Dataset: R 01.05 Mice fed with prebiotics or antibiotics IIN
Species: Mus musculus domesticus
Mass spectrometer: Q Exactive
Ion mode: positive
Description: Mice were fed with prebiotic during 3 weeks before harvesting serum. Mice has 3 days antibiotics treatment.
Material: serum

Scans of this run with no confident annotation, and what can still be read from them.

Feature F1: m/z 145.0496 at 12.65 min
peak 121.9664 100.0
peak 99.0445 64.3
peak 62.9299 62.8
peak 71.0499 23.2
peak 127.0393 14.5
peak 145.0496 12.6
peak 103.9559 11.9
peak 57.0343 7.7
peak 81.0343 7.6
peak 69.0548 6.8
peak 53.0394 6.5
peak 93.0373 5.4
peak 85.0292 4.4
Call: Ion formula C6H9O4+; adduct and structure open. Much of the strong signal is not assigned to this ion.

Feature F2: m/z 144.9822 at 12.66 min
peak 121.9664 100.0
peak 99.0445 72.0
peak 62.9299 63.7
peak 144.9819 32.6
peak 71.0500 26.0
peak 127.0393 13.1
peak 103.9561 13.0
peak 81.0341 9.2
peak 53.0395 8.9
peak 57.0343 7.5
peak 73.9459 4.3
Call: Likely inorganic or metal-containing ion. A better scan would help confirm this.

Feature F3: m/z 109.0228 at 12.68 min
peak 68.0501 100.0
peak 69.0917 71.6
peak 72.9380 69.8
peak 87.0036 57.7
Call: Likely inorganic or metal-containing ion. A better scan would help confirm this.
